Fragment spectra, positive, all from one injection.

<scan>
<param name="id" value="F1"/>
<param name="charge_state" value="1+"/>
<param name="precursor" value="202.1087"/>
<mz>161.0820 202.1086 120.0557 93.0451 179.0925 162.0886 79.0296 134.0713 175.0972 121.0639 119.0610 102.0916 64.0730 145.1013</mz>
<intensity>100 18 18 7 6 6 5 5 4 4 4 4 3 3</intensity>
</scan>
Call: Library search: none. Formula: undetermined. Fragments with one fitting formula: 161.0820 C8H9N4+, 120.0557 C6H6N3+, 93.0451 C5H5N2+. Eluted at 10.3 min.

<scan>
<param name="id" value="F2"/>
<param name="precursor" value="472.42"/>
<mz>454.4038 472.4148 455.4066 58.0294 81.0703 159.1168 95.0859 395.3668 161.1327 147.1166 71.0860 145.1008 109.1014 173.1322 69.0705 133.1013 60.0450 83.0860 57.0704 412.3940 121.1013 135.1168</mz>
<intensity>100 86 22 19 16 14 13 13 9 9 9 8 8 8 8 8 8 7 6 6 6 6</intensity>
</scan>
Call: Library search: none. Formula: undetermined. Fragments with one fitting formula: 173.1322 C13H17+, 161.1327 C12H17+, 159.1168 C12H15+, 147.1166 C11H15+, 135.1168 C10H15+, 133.1013 C10H13+, 121.1013 C9H13+, 109.1014 C8H13+, 95.0859 C7H11+, 83.0860 C6H11+, 81.0703 C6H9+, 71.0860 C5H11+, 60.0450 C2H6NO+, 57.0704 C4H9+. Eluted at 10.3 min.

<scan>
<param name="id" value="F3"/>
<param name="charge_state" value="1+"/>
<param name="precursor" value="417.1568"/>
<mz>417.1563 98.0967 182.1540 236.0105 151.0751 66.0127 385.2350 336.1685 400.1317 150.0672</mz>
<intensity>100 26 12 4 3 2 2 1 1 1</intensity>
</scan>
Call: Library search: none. Formula: undetermined. Fragments with one fitting formula: 98.0967 C6H12N+. Eluted at 10.3 min.

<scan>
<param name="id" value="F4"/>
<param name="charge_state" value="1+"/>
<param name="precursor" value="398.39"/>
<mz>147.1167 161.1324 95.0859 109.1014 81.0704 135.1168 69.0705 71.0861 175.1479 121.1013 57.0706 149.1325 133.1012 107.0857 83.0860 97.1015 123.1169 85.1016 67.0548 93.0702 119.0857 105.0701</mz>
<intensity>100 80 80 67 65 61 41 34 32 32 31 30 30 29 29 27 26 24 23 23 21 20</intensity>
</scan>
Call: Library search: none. Formula: undetermined. Fragments with one fitting formula: 161.1324 C12H17+, 149.1325 C11H17+, 147.1167 C11H15+, 135.1168 C10H15+, 133.1012 C10H13+, 123.1169 C9H15+, 121.1013 C9H13+, 119.0857 C9H11+, 109.1014 C8H13+, 107.0857 C8H11+, 105.0701 C8H9+, 97.1015 C7H13+, 95.0859 C7H11+, 93.0702 C7H9+, 85.1016 C6H13+, 83.0860 C6H11+, 81.0704 C6H9+, 71.0861 C5H11+. Eluted at 10.3 min.

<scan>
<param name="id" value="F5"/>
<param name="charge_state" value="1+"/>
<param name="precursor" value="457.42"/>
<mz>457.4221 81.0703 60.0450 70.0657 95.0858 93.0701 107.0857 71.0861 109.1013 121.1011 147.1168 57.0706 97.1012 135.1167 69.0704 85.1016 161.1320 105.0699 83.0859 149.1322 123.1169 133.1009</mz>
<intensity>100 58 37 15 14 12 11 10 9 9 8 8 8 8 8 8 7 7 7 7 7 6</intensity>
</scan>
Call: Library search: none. Formula: undetermined. Fragments with one fitting formula: 149.1322 C11H17+, 147.1168 C11H15+, 135.1167 C10H15+, 133.1009 C10H13+, 123.1169 C9H15+, 121.1011 C9H13+, 109.1013 C8H13+, 107.0857 C8H11+, 105.0699 C8H9+, 97.1012 C7H13+, 95.0858 C7H11+, 93.0701 C7H9+, 85.1016 C6H13+, 83.0859 C6H11+, 81.0703 C6H9+, 70.0657 C4H8N+, 69.0704 C5H9+. Possible markers: 70.0657 (proline immonium). Eluted at 10.3 min.

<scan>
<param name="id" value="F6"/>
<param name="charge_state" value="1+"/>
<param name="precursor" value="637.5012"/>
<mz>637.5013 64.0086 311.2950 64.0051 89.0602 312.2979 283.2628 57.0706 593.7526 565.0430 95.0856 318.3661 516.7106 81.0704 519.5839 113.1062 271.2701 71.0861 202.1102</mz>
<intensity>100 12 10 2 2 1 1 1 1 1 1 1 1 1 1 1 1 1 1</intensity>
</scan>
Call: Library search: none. Formula: undetermined. Fragments with one fitting formula: 95.0856 C7H11+, 89.0602 C4H9O2+, 81.0704 C6H9+. Eluted at 10.1 min.

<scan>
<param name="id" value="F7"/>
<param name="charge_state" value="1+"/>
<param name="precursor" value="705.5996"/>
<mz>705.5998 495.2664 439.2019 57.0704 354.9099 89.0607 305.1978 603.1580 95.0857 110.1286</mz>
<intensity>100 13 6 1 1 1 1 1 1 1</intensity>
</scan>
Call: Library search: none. Formula: undetermined. Fragments with one fitting formula: 95.0857 C7H11+, 57.0704 C4H9+. Eluted at 10.1 min.

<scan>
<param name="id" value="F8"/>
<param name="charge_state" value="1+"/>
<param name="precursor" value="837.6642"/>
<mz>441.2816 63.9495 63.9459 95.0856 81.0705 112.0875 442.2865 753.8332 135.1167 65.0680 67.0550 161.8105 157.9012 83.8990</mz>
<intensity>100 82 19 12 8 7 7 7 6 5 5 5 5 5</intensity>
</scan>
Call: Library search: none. Formula: undetermined. Fragments with one fitting formula: 135.1167 C10H15+, 112.0875 C5H10N3+, 95.0856 C7H11+. Eluted at 10.2 min.

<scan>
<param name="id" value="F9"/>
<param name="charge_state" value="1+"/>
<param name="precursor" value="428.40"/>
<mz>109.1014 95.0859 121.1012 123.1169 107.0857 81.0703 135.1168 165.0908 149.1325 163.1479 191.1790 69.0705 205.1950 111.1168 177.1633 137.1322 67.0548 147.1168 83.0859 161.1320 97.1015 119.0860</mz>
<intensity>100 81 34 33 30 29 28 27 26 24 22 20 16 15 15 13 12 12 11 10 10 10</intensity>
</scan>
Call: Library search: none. Formula: undetermined. Fragments with one fitting formula: 163.1479 C12H19+, 149.1325 C11H17+, 147.1168 C11H15+, 137.1322 C10H17+, 135.1168 C10H15+, 123.1169 C9H15+, 121.1012 C9H13+, 119.0860 C9H11+, 111.1168 C8H15+, 109.1014 C8H13+, 107.0857 C8H11+, 97.1015 C7H13+, 95.0859 C7H11+, 83.0859 C6H11+, 81.0703 C6H9+, 67.0548 C5H7+. Eluted at 10.2 min.

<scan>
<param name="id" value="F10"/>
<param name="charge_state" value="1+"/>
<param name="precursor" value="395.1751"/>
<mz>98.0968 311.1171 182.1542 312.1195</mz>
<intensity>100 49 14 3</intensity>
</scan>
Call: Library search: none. Formula: undetermined. Fragments with one fitting formula: 98.0968 C6H12N+. Eluted at 10.2 min.

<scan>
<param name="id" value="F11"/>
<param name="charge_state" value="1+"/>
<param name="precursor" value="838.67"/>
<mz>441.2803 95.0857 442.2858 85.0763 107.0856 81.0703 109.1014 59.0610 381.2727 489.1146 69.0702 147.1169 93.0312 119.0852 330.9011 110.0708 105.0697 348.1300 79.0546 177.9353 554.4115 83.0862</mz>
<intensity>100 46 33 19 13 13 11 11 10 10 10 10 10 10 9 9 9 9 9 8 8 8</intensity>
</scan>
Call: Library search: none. Formula: undetermined. Fragments with one fitting formula: 147.1169 C11H15+, 109.1014 C8H13+, 107.0856 C8H11+, 105.0697 C8H9+, 95.0857 C7H11+, 85.0763 C4H9N2+, 81.0703 C6H9+, 79.0546 C6H7+, 69.0702 C5H9+. Eluted at 10.3 min.

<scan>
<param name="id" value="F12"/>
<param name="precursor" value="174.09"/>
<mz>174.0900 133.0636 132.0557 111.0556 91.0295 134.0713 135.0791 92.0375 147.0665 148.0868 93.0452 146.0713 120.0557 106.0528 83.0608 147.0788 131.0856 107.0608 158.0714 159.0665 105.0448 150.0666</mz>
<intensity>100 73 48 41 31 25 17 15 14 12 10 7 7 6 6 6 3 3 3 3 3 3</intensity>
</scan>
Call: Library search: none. Formula: undetermined. Fragments with one fitting formula: 147.0665 C7H7N4+, 146.0713 C8H8N3+, 134.0713 C7H8N3+, 132.0557 C7H6N3+, 120.0557 C6H6N3+. Eluted at 10.1 min.

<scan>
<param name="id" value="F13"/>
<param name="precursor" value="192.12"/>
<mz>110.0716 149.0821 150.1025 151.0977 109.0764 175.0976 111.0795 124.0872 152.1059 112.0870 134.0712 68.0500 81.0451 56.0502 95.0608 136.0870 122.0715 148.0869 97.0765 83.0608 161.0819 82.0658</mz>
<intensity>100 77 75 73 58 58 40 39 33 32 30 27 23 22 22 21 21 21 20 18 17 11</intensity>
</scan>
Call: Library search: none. Formula: undetermined. Eluted at 10.1 min.

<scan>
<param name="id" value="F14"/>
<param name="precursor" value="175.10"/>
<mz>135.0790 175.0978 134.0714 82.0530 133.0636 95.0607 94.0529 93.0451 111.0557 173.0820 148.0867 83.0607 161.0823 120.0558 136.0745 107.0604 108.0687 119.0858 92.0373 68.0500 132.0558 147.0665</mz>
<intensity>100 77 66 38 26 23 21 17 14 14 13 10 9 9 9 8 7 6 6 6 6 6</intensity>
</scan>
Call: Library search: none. Formula: undetermined. Fragments with one fitting formula: 132.0558 C7H6N3+, 119.0858 C9H11+, 95.0607 C5H7N2+, 93.0451 C5H5N2+, 83.0607 C4H7N2+, 68.0500 C4H6N+. Eluted at 10.1 min.

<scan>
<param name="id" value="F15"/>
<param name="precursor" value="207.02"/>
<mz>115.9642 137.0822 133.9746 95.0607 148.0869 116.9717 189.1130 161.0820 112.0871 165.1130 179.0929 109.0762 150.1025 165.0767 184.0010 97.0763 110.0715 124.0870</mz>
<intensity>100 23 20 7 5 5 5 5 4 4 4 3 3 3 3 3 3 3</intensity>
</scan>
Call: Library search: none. Formula: undetermined. Eluted at 10.2 min.

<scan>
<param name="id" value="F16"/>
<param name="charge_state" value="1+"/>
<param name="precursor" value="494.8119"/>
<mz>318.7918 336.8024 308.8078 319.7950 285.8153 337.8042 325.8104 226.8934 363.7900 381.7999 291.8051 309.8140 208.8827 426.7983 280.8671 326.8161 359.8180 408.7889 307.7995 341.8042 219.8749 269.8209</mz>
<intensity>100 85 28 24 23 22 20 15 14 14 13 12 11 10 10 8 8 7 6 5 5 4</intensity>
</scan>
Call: Likely inorganic or metal-containing ion. (p = 0.80). Eluted at 10.1 min.

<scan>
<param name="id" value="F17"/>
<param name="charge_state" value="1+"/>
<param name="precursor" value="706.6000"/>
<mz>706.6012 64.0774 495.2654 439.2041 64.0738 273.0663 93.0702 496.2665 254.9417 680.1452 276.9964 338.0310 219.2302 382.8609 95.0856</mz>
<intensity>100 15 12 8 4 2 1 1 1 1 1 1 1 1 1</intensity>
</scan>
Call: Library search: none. Formula: undetermined. Fragments with one fitting formula: 95.0856 C7H11+, 93.0702 C7H9+. Eluted at 10.2 min.

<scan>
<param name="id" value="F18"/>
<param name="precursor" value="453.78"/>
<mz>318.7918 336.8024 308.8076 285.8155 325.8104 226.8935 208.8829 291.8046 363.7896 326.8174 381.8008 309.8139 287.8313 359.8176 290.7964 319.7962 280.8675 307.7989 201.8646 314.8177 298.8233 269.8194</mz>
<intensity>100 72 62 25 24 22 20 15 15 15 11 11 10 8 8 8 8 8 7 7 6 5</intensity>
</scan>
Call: Likely inorganic or metal-containing ion. (p = 0.80). Eluted at 10.1 min.

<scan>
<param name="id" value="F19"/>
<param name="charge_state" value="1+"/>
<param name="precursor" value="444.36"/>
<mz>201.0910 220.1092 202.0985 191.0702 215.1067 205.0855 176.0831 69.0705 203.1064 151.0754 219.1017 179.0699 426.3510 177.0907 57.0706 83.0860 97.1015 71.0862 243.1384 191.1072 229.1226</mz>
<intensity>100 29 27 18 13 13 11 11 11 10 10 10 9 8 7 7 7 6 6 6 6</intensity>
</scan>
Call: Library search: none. Formula: undetermined. Fragments with one fitting formula: 97.1015 C7H13+, 83.0860 C6H11+. Eluted at 10.1 min.

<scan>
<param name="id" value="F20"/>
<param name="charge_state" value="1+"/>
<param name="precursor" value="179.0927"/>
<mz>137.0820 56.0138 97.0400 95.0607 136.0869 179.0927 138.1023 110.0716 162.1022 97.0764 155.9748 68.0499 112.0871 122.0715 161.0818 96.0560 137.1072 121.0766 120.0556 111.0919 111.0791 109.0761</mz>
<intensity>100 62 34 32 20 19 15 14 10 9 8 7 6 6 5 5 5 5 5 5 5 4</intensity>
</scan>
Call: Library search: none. Formula: undetermined. Fragments with one fitting formula: 137.0820 C6H9N4+, 136.0869 C7H10N3+, 122.0715 C6H8N3+, 121.0766 C7H9N2+, 120.0556 C6H6N3+, 112.0871 C5H10N3+, 110.0716 C5H8N3+, 97.0764 C5H9N2+, 97.0400 C4H5N2O+, 96.0560 C4H6N3+, 95.0607 C5H7N2+, 68.0499 C4H6N+. Eluted at 10.2 min.

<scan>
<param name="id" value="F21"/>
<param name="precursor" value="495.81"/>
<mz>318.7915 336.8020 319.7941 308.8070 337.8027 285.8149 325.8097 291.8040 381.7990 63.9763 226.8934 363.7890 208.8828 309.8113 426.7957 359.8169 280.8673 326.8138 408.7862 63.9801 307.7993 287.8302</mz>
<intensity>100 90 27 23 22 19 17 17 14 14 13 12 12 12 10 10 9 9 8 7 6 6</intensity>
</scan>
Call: Likely inorganic or metal-containing ion. (p = 0.80). Eluted at 10.3 min.

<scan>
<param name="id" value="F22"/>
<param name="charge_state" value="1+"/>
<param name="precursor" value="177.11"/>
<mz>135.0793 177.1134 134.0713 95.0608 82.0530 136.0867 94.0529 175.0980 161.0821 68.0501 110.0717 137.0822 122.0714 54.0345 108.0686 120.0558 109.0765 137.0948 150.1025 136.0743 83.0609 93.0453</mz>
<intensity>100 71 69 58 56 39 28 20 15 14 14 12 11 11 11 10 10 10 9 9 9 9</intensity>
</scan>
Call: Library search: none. Formula: undetermined. Fragments with one fitting formula: 110.0717 C5H8N3+, 109.0765 C6H9N2+, 95.0608 C5H7N2+, 83.0609 C4H7N2+. Eluted at 10.2 min.

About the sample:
Organism: Euphorbiaceae
Instrument: Q-Exactive Plus
Preparation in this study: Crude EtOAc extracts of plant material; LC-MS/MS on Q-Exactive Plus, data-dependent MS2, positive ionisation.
Sample: extract: ethyl acetate; material: plant crude extract; method: Q-Exactive Plus, ddMS2, positive mode; setting: New Caledonia
Project: New Caledonian Euphorbiaceae part2
